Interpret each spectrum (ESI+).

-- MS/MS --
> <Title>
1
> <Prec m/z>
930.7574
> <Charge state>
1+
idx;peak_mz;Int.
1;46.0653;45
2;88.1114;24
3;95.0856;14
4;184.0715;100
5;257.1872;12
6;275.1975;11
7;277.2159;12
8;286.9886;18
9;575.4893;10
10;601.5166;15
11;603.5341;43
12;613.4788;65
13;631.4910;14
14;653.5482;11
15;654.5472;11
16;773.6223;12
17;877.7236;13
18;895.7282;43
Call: By mass alone: 95.0856 C7H11+, 88.1114 C5H14N+, 46.0653 C2H8N+. No confident formula. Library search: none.

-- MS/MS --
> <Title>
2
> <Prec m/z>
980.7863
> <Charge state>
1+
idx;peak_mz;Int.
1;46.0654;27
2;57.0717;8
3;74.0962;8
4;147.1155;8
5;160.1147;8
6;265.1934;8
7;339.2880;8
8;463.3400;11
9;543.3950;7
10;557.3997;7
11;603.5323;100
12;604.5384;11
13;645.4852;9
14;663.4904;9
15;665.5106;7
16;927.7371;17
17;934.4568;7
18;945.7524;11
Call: Mass differences fit H2O + NH3 to 945.7524. By mass alone: 74.0962 C4H12N+, 46.0654 C2H8N+. No confident formula. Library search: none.

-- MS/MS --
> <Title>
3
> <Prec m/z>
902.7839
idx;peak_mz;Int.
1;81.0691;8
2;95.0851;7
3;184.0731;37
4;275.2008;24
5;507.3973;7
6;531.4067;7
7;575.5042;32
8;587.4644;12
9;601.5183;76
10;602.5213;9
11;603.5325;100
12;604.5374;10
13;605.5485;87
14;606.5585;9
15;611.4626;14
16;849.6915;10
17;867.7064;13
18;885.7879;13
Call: By mass alone: 95.0851 C7H11+. No confident formula. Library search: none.

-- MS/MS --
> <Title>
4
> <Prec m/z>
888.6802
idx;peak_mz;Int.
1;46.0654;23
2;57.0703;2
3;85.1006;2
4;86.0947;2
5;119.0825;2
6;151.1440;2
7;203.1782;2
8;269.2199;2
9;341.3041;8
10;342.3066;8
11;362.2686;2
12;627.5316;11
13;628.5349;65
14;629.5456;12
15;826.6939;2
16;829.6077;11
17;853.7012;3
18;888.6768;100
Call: Mass differences fit C3H9N to 829.6077. By mass alone: 46.0654 C2H8N+. No confident formula. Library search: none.

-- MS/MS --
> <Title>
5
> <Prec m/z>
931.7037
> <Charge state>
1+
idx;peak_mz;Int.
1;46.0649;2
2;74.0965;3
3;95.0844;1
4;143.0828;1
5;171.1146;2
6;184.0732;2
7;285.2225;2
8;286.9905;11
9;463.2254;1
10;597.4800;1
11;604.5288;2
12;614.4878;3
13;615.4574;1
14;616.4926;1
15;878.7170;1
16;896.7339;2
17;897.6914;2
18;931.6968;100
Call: By mass alone: 74.0965 C4H12N+, 46.0649 C2H8N+. No confident formula. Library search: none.

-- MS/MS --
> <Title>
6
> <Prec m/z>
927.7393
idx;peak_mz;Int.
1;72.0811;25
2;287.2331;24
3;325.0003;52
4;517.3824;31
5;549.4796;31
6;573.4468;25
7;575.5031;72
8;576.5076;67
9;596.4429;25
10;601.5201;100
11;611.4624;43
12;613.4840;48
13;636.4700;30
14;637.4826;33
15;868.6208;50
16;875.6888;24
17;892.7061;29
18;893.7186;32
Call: Best ion formula, uncertain: C61H99O6+.

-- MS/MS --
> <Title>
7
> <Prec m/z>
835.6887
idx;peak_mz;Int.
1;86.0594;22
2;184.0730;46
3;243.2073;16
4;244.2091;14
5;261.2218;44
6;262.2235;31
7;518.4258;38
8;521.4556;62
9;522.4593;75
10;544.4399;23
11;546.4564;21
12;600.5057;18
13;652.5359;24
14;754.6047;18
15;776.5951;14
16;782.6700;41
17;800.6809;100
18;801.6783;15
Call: Best ion formula, uncertain: C46H96N2O8P+.
Annotated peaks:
754.6047 C44H85NO6P+
522.4593 C29H65NO4P+
261.2218 C18H29O+
243.2073 C13H27N2O2+
184.0730 C5H15NO4P+
86.0594 C4H8NO+

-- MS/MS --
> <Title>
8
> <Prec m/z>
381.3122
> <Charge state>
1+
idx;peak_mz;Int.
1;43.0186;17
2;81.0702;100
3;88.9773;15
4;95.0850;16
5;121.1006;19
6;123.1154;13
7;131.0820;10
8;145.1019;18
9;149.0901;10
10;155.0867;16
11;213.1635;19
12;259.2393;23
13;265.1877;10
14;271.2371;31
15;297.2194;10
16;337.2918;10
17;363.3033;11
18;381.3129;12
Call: Mass differences fit H2O to 363.3033. By mass alone: 145.1019 C11H13+, 121.1006 C9H13+, 95.0850 C7H11+, 81.0702 C6H9+, 43.0186 C2H3O+. Ranked ion formulas (unconfirmed): C22H41N2O3+ (62% of fragment height). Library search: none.

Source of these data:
Organism: Homo sapiens
Acquired on: 6545 Q-TOF LC/MS
Study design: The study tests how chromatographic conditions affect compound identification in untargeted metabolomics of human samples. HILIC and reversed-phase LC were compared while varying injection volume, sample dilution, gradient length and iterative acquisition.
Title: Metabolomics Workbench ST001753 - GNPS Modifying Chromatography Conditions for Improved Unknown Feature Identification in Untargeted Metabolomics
Keywords: GNPS
